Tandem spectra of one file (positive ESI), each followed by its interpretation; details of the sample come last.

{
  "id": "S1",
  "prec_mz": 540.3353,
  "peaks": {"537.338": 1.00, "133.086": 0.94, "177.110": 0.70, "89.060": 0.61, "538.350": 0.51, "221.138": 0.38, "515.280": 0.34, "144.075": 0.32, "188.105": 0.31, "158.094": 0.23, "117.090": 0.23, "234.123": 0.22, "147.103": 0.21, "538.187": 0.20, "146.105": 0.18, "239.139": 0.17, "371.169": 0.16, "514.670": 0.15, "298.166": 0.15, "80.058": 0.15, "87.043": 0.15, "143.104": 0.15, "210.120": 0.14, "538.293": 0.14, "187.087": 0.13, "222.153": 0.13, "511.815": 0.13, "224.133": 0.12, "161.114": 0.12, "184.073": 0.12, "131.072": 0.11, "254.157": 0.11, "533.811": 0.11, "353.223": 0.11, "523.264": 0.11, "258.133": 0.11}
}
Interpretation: Low-mass fragments fit 89.060 C4H9O2+, 87.043 C4H7O2+. Commonly read as 89.060 (polyethylene glycol unit), though other structures fit. No confident formula. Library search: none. RT = 3.9 min

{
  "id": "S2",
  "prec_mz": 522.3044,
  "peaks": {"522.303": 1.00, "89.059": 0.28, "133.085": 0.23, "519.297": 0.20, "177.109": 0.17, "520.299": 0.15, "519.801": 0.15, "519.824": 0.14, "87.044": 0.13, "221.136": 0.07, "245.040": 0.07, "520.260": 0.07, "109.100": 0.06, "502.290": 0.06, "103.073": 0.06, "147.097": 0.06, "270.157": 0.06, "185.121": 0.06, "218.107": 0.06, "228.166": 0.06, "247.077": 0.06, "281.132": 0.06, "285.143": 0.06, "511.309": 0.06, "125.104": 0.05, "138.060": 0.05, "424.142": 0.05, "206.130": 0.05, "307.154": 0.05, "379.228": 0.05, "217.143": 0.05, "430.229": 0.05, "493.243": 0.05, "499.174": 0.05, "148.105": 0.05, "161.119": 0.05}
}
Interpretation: Best ion formula, uncertain: C26H45NNaO8+. Another ion of the same compound would help confirm this. RT = 3.8 min

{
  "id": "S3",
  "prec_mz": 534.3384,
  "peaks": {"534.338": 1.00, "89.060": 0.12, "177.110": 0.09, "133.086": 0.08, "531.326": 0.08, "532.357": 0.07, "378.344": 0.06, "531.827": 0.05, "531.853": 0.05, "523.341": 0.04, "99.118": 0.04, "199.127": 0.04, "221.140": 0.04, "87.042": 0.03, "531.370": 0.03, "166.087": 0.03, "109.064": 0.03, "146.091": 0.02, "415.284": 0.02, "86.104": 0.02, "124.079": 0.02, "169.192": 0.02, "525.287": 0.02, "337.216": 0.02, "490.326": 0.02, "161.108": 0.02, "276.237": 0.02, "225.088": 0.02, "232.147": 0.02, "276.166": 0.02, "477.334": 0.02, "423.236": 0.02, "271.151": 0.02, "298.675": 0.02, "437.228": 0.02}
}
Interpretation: Low-mass fragments fit 89.060 C4H9O2+. Commonly read as 89.060 (polyethylene glycol unit), though other structures fit. No confident formula. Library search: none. RT = 6.0 min

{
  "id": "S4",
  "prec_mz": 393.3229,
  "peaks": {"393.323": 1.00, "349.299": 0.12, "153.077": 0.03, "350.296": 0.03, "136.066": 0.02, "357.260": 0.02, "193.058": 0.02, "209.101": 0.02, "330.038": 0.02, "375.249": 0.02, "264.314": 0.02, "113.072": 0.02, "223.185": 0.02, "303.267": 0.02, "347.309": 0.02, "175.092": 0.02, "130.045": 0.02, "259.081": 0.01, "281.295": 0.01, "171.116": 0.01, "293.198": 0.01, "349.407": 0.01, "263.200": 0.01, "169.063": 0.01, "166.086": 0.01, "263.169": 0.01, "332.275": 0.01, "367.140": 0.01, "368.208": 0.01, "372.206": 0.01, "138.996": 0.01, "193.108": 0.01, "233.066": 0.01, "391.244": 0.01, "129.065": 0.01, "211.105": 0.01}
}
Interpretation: Low-mass fragments fit 171.116 C13H15+, 166.086 C9H12NO2+, 153.077 C6H9N4O+. No confident formula. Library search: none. RT = 5.9 min

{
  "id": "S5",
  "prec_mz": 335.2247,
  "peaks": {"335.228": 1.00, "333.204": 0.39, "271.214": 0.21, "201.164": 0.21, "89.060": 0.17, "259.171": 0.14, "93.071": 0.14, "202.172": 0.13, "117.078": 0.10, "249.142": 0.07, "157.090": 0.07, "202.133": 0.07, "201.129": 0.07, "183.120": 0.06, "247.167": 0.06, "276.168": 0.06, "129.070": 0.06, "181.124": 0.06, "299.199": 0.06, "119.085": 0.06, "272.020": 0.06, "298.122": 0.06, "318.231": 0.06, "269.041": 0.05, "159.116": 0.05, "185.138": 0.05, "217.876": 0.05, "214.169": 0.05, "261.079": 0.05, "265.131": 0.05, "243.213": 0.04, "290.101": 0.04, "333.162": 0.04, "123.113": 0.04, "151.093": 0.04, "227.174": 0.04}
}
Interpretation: Low-mass fragments fit 129.070 C10H9+, 119.085 C9H11+, 89.060 C4H9O2+. Commonly read as 89.060 (polyethylene glycol unit), though other structures fit. No confident formula. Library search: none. RT = 5.4 min

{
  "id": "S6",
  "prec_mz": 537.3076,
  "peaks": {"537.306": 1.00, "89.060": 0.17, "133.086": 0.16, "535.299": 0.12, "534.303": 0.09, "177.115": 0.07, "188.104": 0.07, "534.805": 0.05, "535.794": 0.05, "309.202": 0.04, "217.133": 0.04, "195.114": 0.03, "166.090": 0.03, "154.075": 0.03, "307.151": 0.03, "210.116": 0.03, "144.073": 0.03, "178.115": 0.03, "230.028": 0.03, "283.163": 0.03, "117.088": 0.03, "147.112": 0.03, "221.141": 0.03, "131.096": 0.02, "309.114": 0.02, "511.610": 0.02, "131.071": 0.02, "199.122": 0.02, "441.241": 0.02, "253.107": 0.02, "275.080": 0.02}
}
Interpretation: Low-mass fragments fit 131.071 C6H11O3+. No confident formula. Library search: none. RT = 3.7 min

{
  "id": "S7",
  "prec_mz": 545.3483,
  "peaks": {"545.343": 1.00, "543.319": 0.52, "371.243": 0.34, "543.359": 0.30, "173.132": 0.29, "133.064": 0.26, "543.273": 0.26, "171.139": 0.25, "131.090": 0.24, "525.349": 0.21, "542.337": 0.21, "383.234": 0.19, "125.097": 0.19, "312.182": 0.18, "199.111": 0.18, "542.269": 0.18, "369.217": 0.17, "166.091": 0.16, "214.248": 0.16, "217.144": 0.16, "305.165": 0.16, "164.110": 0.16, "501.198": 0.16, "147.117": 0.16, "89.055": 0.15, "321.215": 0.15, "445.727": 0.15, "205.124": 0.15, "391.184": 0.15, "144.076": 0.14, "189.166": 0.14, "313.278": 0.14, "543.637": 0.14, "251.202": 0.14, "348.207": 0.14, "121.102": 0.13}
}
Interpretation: Low-mass fragments fit 173.132 C13H17+, 147.117 C11H15+, 144.076 C5H10N3O2+. No confident formula. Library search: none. RT = 4.8 min

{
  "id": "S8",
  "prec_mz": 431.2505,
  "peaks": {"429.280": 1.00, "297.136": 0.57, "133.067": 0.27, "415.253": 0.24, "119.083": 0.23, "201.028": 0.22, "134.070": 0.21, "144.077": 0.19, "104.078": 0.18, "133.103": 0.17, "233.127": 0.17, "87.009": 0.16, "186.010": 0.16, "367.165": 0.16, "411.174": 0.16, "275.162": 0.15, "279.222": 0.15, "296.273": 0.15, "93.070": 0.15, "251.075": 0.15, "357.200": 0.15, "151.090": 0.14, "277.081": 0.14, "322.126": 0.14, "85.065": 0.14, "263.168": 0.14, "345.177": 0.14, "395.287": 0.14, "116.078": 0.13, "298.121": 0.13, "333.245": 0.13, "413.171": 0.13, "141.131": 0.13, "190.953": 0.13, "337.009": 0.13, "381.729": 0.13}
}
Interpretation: Low-mass fragments fit 93.070 C7H9+, 85.065 C5H9O+. No confident formula. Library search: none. RT = 4.8 min

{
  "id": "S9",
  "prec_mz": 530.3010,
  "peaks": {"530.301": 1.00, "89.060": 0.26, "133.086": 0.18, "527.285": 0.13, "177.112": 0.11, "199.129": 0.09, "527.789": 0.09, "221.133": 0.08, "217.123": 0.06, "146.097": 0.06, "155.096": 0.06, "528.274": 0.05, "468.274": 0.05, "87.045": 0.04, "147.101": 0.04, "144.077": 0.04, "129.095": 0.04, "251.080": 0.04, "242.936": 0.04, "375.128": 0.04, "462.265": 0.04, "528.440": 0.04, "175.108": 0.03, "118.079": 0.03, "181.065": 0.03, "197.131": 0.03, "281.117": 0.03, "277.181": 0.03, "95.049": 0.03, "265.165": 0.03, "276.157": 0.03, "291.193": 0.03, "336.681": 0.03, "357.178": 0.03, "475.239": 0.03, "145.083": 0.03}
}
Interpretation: Low-mass fragments fit 146.097 C10H12N+, 95.049 C6H7O+, 89.060 C4H9O2+. Commonly read as 89.060 (polyethylene glycol unit), though other structures fit. No confident formula. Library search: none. RT = 3.6 min

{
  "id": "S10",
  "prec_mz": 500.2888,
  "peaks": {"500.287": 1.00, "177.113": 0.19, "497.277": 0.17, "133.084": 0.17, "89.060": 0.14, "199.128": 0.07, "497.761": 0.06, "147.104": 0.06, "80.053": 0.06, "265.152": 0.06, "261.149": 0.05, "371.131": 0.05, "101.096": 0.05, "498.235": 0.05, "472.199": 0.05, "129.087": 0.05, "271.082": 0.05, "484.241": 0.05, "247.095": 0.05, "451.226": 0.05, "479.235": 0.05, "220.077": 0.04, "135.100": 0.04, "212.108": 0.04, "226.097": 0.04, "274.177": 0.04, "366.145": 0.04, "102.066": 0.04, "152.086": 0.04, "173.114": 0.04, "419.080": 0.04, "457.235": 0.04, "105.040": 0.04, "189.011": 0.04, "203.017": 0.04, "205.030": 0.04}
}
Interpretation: Low-mass fragments fit 102.066 C3H8N3O+, 101.096 C6H13O+, 89.060 C4H9O2+. Commonly read as 89.060 (polyethylene glycol unit), though other structures fit. No confident formula. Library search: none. RT = 3.8 min

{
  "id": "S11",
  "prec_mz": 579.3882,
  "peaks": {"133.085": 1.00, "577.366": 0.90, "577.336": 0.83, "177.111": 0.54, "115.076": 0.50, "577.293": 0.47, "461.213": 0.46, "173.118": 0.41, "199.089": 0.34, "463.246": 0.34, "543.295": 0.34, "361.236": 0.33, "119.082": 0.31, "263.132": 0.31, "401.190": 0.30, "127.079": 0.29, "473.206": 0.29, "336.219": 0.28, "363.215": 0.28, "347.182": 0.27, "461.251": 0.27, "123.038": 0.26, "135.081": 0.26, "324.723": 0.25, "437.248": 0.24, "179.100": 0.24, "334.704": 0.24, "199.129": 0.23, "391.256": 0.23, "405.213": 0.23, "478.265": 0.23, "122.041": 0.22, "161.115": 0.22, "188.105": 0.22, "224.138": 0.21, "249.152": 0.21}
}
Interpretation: Assigned ions: 173.118 C9H17O3+, 115.076 C6H11O2+. Best ion formula, uncertain: C33H55O8+. RT = 4.6 min

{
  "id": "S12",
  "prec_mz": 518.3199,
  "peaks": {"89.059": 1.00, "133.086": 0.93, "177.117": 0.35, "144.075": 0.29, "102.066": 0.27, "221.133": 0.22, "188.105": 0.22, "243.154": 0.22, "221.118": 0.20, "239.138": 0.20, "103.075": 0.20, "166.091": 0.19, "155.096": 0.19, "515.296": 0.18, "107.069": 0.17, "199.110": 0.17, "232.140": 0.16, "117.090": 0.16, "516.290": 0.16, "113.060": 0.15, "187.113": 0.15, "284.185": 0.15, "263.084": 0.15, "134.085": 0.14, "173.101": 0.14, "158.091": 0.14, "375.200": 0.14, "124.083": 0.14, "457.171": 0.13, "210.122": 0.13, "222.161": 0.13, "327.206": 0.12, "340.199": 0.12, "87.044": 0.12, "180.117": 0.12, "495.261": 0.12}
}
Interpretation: Low-mass fragments fit 103.075 C5H11O2+, 102.066 C3H8N3O+, 89.059 C4H9O2+. Commonly read as 89.059 (polyethylene glycol unit), though other structures fit. No confident formula. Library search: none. RT = 3.9 min

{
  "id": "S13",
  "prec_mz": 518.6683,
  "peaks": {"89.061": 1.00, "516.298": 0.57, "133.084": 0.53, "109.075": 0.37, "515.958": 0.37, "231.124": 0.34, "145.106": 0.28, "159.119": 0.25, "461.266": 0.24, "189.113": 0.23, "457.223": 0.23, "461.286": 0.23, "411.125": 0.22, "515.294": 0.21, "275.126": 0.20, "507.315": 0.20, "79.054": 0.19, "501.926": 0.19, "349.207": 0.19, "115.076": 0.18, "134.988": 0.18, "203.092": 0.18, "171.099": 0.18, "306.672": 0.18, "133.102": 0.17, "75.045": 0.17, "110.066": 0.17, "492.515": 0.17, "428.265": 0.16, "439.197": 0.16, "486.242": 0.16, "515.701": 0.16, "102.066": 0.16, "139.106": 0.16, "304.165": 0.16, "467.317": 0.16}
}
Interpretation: Low-mass fragments fit 115.076 C6H11O2+, 102.066 C3H8N3O+, 79.054 C6H7+. No confident formula. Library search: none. RT = 4.6 min

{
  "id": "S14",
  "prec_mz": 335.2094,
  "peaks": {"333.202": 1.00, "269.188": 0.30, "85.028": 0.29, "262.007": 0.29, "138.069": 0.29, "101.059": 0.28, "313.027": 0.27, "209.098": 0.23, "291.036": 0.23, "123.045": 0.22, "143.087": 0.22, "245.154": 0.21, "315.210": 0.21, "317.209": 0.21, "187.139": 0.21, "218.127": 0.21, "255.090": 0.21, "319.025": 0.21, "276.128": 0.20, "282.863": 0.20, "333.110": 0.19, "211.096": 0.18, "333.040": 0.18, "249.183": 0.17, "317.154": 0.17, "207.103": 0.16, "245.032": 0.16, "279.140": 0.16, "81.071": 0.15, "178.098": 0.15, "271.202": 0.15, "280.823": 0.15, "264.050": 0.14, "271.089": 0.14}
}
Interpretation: Low-mass fragments fit 101.059 C5H9O2+, 85.028 C4H5O2+. No confident formula. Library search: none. RT = 4.5 min

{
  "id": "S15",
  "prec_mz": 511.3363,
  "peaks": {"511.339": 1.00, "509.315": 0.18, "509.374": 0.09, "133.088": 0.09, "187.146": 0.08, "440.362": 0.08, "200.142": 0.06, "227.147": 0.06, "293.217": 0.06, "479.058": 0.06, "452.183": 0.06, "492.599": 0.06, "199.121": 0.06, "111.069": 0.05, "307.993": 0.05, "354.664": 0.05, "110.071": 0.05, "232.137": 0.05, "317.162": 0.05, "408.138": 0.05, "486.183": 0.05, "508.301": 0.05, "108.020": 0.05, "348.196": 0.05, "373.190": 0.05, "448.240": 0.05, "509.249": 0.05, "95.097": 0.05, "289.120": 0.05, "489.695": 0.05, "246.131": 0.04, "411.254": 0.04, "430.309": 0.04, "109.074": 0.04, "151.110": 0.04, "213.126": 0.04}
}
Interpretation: Best ion formula, uncertain: C30H48NaO5+. A better scan would help confirm this. RT = 5.4 min

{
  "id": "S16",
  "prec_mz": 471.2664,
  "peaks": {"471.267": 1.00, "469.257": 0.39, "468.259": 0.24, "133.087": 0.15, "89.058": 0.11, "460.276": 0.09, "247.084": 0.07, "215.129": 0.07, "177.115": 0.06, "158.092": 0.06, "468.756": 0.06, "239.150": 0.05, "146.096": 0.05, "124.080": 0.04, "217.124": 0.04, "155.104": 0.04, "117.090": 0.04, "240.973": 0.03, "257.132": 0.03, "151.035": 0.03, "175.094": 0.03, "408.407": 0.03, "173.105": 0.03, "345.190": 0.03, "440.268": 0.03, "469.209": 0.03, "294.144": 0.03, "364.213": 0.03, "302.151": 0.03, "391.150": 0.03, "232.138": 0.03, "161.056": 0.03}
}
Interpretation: Low-mass fragments fit 158.092 C6H12N3O2+, 146.096 C10H12N+. No confident formula. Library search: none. RT = 3.6 min
